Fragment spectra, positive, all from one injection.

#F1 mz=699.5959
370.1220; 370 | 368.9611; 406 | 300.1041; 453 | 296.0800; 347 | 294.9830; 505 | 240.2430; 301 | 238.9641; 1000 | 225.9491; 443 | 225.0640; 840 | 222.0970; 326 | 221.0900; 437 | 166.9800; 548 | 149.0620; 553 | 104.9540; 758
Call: No annotation. RT = 38.4 min

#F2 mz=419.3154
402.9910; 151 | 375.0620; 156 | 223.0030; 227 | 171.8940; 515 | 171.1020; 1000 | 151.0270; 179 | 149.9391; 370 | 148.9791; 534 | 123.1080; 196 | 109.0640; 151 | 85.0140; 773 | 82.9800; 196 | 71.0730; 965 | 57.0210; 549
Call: Best ion formula, uncertain: C26H43O4+. Much of the strong signal is not assigned to this ion. RT = 38.4 min

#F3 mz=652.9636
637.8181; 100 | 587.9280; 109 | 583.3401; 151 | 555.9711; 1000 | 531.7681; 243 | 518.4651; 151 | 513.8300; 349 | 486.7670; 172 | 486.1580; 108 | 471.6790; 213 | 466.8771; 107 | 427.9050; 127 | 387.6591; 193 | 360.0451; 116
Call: Likely inorganic or metal-containing ion. RT = 38.4 min

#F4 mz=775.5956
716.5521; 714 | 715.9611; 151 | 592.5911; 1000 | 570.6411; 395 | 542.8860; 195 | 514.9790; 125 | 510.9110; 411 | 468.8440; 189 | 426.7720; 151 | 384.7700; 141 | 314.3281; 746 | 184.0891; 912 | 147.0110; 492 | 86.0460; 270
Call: Likely the lipid PC 34:2 (C42H80NO8P, [M+NH4]+). RT = 38.3 min

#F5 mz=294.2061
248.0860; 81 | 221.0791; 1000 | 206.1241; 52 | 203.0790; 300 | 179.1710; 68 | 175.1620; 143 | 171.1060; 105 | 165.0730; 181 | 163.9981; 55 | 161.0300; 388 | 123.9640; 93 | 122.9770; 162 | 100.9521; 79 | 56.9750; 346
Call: Best ion formula, uncertain: C17H28NO3+. A better scan would help confirm this. Much of the strong signal is not assigned to this ion. RT = 38.4 min

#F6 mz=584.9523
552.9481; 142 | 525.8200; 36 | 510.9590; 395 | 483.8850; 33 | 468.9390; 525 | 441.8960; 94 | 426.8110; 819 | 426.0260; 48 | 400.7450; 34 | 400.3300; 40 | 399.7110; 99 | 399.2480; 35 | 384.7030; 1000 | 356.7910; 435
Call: Likely inorganic or metal-containing ion. RT = 38.3 min

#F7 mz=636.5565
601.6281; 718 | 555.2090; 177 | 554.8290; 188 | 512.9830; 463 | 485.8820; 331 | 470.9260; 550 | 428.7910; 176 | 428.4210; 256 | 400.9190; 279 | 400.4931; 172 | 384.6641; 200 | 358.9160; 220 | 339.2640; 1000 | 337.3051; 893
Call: Best ion formula, uncertain: C39H74NO5+. Much of the strong signal is not assigned to this ion. RT = 38.4 min

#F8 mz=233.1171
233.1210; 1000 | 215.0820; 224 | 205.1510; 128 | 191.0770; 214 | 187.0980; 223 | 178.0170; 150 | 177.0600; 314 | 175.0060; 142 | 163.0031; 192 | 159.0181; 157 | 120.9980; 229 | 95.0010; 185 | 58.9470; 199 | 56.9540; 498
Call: Unassigned. RT = 38.4 min

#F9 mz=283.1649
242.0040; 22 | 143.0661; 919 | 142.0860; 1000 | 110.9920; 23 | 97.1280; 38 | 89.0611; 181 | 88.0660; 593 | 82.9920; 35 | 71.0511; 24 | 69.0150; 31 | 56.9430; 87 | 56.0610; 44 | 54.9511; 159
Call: Best ion formula, uncertain: C14H23N2O4+. A better scan would help confirm this. Much of the strong signal is not assigned to this ion. RT = 38.4 min

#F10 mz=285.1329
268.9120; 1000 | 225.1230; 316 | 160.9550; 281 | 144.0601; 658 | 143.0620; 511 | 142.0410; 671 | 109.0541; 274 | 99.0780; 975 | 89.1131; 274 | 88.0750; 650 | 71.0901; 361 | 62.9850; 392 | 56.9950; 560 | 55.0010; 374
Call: Not annotated. RT = 38.4 min

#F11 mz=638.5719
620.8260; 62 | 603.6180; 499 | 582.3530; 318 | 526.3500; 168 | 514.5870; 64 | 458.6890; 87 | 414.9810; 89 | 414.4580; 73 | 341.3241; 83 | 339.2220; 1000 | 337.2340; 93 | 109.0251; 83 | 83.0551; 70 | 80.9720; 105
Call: Best ion formula, uncertain: C39H76NO5+. A better scan would help confirm this. RT = 38.4 min

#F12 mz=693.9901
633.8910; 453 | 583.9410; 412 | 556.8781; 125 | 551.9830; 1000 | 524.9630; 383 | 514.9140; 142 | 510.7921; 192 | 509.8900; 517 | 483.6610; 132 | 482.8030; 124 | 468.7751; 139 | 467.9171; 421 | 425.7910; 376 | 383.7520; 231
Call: Likely inorganic or metal-containing ion. RT = 38.3 min

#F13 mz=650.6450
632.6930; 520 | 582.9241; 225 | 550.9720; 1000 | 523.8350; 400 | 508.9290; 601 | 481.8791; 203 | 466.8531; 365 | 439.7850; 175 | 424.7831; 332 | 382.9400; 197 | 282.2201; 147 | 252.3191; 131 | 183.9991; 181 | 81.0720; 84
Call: Best ion formula, uncertain: C42H84NO3+. A better scan would help confirm this. Much of the strong signal is not assigned to this ion. RT = 38.4 min

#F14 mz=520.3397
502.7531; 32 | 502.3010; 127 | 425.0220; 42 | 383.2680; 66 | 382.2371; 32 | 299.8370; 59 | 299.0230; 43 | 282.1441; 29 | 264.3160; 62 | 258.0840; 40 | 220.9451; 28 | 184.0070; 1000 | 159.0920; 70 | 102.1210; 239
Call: The ion is C26H51NO7P+. Class: Glycerophospholipids. A better scan would help confirm this. RT = 38.4 min

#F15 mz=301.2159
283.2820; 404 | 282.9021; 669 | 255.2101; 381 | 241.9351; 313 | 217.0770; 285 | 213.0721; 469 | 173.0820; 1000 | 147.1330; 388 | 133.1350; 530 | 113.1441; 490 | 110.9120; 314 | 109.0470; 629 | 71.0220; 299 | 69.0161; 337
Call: Losses from the precursor: CH2O2 to 255.2101. RT = 38.4 min

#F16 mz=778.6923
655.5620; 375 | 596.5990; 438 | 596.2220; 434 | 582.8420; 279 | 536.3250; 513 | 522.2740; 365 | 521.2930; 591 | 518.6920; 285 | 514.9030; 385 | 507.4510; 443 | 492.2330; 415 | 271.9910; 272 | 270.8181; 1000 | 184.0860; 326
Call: Best ion formula, uncertain: C48H92NO6+. Much of the strong signal is not assigned to this ion. RT = 38.4 min

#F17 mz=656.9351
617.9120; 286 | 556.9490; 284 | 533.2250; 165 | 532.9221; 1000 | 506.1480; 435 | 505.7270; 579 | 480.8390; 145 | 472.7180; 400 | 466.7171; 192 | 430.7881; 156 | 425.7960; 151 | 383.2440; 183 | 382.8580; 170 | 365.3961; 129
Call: Likely inorganic or metal-containing ion. RT = 38.4 min

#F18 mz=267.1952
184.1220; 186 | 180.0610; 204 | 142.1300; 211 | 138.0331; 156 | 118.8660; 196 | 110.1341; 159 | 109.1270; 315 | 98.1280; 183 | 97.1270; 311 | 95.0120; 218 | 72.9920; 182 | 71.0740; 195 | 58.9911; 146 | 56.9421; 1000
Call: Not annotated. RT = 38.4 min

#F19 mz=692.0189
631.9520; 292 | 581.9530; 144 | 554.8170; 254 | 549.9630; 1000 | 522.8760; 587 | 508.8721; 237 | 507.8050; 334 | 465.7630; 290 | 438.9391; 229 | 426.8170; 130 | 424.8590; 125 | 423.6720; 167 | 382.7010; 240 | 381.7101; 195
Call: Likely inorganic or metal-containing ion. RT = 38.4 min

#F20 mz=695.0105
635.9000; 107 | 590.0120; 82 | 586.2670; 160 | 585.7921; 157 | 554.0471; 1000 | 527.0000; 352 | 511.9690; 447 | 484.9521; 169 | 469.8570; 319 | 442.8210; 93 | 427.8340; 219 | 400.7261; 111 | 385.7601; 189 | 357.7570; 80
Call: Likely inorganic or metal-containing ion. RT = 38.4 min

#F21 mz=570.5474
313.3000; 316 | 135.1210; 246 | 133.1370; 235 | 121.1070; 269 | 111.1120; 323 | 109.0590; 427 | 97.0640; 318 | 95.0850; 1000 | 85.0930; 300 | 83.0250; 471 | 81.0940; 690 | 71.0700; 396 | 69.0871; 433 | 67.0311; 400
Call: Unknown. RT = 38.4 min

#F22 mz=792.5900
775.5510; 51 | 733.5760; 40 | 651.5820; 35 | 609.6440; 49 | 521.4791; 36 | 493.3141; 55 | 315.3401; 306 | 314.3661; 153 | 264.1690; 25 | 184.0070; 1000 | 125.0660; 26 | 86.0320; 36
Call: A weak lead: PC 38:4, C46H84NO8P, [M+H-H2O]+. A better scan would help confirm this. RT = 38.4 min

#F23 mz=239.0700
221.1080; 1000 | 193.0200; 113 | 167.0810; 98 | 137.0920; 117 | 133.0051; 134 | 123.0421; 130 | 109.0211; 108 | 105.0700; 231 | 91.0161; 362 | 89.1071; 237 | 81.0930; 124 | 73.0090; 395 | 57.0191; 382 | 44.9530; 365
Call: Unknown. RT = 38.3 min

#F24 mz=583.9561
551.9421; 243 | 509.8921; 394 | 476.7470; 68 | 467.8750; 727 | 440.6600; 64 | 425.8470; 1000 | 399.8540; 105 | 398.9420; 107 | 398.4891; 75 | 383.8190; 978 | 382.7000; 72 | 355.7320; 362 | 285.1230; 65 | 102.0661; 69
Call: Likely inorganic or metal-containing ion. RT = 38.4 min

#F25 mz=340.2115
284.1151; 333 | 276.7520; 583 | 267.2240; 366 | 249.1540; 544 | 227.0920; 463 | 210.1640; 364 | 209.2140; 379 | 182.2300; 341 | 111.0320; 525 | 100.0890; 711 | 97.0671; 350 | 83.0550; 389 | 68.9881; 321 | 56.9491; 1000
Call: Not annotated. RT = 38.3 min

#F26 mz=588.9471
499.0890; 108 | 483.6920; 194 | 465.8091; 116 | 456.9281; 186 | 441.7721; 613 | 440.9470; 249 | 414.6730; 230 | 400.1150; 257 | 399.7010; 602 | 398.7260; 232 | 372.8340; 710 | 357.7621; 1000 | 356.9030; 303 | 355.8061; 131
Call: Likely inorganic or metal-containing ion. RT = 38.4 min

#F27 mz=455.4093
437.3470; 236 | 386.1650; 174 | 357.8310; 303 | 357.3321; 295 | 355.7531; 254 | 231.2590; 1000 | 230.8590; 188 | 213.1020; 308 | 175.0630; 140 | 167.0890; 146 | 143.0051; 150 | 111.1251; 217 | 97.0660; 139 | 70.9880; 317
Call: Best ion formula, uncertain: C28H55O4+. This ion alone may not settle the call. Much of the strong signal is not assigned to this ion. RT = 38.3 min

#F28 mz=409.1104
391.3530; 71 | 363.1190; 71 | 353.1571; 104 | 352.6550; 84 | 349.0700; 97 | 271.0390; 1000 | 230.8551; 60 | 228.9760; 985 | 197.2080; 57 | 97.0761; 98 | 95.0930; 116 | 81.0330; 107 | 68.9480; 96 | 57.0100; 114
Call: No confident match or formula. RT = 38.4 min

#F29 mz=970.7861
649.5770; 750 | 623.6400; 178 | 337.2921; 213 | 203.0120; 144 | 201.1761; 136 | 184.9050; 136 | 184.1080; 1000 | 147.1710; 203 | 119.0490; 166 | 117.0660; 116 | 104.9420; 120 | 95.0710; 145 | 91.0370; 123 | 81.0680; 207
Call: Best ion formula, uncertain: C63H104NO6+. Class: Glycerolipids. RT = 38.4 min

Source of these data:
Organism: Homo sapiens
Mass spectrometer: Orbitrap Eclipse
Preparation in this study: NIST SRM 1950 plasma lipid extract, capillary nanoLC, nanoelectrospray, Orbitrap Eclipse; data-dependent MS/MS acquired in Orbitrap or linear ion trap.
Sample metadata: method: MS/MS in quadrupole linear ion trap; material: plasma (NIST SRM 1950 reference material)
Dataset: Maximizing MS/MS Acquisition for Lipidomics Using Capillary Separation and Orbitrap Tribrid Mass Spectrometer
Keywords: lipidomics, nanoLC, tribrid instrument
